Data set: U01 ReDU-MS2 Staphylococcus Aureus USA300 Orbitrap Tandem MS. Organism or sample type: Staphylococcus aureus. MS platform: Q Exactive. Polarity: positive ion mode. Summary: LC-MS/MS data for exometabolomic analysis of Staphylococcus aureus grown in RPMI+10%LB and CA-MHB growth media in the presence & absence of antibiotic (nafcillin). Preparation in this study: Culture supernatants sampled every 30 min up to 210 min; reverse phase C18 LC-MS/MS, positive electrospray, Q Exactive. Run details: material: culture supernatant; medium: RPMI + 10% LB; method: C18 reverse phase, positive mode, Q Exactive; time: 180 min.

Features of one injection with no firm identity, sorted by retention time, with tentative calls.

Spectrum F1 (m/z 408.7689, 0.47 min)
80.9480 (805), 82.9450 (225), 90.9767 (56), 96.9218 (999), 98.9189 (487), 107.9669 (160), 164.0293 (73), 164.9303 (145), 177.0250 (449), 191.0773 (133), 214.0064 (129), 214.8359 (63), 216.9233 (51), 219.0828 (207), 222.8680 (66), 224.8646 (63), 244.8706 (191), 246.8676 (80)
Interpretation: Reads as inorganic or metal-containing ion.

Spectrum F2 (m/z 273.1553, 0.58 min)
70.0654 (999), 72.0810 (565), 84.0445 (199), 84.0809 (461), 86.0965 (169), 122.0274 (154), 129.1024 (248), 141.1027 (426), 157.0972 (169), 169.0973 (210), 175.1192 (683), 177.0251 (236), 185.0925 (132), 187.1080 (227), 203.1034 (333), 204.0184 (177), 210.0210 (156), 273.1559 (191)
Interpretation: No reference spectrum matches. Candidate ion formulas, none certain: C11H21N4O4+ (score 0.87, explains 84%). If right, neutral C11H20N4O4, [M+H]+. Under C11H21N4O4+: assigned ions: 203.1034 C8H15N2O4+, 187.1080 C8H15N2O3+, 185.0925 C8H13N2O3+, 175.1192 C6H15N4O2+, 169.0973 C8H13N2O2+, 157.0972 C7H13N2O2+, 141.1027 C7H13N2O+, 129.1024 C6H13N2O+, 86.0965 C5H12N+, 84.0809 C5H10N+, 84.0445 C4H6NO+, 72.0810 C4H10N+, 70.0654 C4H8N+.

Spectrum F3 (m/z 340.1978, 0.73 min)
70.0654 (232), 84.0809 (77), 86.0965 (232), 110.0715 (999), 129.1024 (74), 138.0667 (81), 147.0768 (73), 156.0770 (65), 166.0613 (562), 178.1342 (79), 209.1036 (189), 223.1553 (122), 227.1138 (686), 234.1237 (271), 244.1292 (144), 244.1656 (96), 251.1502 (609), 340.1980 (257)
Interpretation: [M+H]+ of C15H25N5O4; a weak lead is CCC(C)C(N)C(=O)NC(Cc1cnc[nH]1)C(=O)NC(C)C(=O)O or something close to it.
Chance of each structure for C15H25N5O4 [M+H]+: CCC(C)C(N)C(=O)NC(Cc1cnc[nH]1)C(=O)NC(C)C(=O)O: 9% | CC(C)CC(N)C(=O)NC(Cc1cnc[nH]1)C(=O)NC(C)C(=O)O: 5% | other: 86%
Assigned peaks: m/z 340.1980 C15H26N5O4+ (precursor) | m/z 251.1502 C12H19N4O2+ loss of C3H7NO2 | m/z 244.1656 C11H22N3O3+ loss of C4H4N2O | m/z 244.1292 C10H18N3O4+ loss of C5H8N2 | m/z 234.1237 C12H16N3O2+ | m/z 227.1138 C9H15N4O3+ | m/z 223.1553 C11H19N4O+ | m/z 209.1036 C9H13N4O2+ | m/z 178.1342 C10H16N3+ | m/z 166.0613 C7H8N3O2+ | m/z 156.0770 C6H10N3O2+ | m/z 147.0768 C5H11N2O3+ | m/z 138.0667 C6H8N3O+ | m/z 129.1024 C6H13N2O+ | m/z 110.0715 C5H8N3+ | m/z 86.0965 C5H12N+ | m/z 84.0809 C5H10N+ | m/z 70.0654 C4H8N+

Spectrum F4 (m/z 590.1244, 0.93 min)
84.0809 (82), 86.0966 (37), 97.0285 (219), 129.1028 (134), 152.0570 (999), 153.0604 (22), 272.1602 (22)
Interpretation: C19H25N7O13P+; most likely C19H24N7O13P as [M+H]+. No structure assigned. Class: Purine nucleotides.
Chance of each structure for C19H24N7O13P [M+H]+: Nc1nc2c(ncn2C2OC(CO)C(OP(=O)(O)OCC3OC(n4ccc(=O)[nH]c4=O)C(O)C3O)C2O)c(=O)[nH]1: 12% | N=c1nc(O)c2ncn(C3OC(COP(=O)(O)OC4C(O)C(CO)OC4n4ccc(O)nc4=O)C(O)C3O)c2[nH]1: 10% | Nc1nc2c(ncn2C2OC(COP(=O)(O)OC3C(CO)OC(n4ccc(=O)[nH]c4=O)C3O)C(O)C2O)c(=O)[nH]1: 4% | other: 74%
Assigned peaks: m/z 152.0570 C5H6N5O+ | m/z 129.1028 C6H13N2O+ | m/z 97.0285 C5H5O2+ | m/z 84.0809 C5H10N+

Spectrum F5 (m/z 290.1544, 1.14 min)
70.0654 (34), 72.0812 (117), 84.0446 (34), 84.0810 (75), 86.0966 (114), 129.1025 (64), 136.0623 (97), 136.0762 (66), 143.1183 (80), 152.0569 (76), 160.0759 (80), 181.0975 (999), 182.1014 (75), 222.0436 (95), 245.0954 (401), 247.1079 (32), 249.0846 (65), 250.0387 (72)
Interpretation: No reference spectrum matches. Formula: undetermined. Low-mass fragments fit 143.1183 C7H15N2O+, 129.1025 C6H13N2O+, 86.0966 C5H12N+, 84.0810 C5H10N+, 72.0812 C4H10N+.

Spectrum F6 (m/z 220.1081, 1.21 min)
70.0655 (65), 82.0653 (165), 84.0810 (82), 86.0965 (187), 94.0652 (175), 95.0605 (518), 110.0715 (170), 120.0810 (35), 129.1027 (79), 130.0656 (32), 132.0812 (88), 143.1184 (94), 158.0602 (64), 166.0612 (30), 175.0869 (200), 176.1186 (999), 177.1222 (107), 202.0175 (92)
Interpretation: C11H14N3O2+; most likely C11H13N3O2 as [M+H]+. No structure assigned.
Assigned peaks: m/z 176.1186 C10H14N3+ loss of CO2 | m/z 175.0869 C10H11N2O+ loss of CH3NO | m/z 158.0602 C10H8NO+ loss of CH6N2O | m/z 132.0812 C9H10N+ loss of C2H4N2O2 | m/z 110.0715 C5H8N3+ | m/z 95.0605 C5H7N2+ | m/z 94.0652 C6H8N+ | m/z 84.0810 C5H10N+ | m/z 82.0653 C5H8N+ | m/z 70.0655 C4H8N+

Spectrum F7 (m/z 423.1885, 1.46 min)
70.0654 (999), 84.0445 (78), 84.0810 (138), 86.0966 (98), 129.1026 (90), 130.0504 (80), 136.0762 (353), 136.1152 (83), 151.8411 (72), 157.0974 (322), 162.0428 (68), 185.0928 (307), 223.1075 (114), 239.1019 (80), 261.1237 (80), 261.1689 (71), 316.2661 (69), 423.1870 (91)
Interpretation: Ion formula probably C19H27N4O7+.
Assigned peaks: m/z 423.1870 C19H27N4O7+ (precursor) | m/z 261.1237 C14H17N2O3+ | m/z 223.1075 C11H15N2O3+ | m/z 185.0928 C8H13N2O3+ | m/z 157.0974 C7H13N2O2+ | m/z 136.0762 C8H10NO+ | m/z 130.0504 C5H8NO3+ | m/z 129.1026 C6H13N2O+ | m/z 86.0966 C5H12N+ | m/z 84.0810 C5H10N+ | m/z 84.0445 C4H6NO+ | m/z 70.0654 C4H8N+

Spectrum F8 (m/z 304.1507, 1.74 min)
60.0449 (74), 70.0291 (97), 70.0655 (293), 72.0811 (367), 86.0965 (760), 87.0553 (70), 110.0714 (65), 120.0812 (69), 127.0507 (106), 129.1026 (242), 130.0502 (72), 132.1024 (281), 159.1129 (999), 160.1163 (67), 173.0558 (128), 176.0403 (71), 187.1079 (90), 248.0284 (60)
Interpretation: C12H22N3O6+; most likely C12H21N3O6 as [M+H]+. No structure assigned.
Chance of each structure for C12H21N3O6 [M+H]+: Asp-Gly-Ile, CCC(C)C(NC(=O)CNC(=O)C(N)CC(=O)O)C(=O)O: 14% | Gly-Asp-Ile, CCC(C)C(NC(=O)C(CC(=O)O)NC(=O)CN)C(=O)O: 9% | Asp-Gly-Leu, CC(C)CC(NC(=O)CNC(=O)C(N)CC(=O)O)C(=O)O: 6% | Gly-Asp-Leu, CC(C)CC(NC(=O)C(CC(=O)O)NC(=O)CN)C(=O)O: 5% | other: 66%
Assigned peaks: m/z 187.1079 C8H15N2O3+ | m/z 173.0558 C6H9N2O4+ | m/z 159.1129 C7H15N2O2+ | m/z 132.1024 C6H14NO2+ | m/z 130.0502 C5H8NO3+ | m/z 129.1026 C6H13N2O+ | m/z 127.0507 C5H7N2O2+ | m/z 120.0812 C8H10N+ | m/z 110.0714 C5H8N3+ | m/z 87.0553 C3H7N2O+ | m/z 86.0965 C5H12N+ | m/z 72.0811 C4H10N+ | m/z 70.0655 C4H8N+ | m/z 70.0291 C3H4NO+ | m/z 60.0449 C2H6NO+
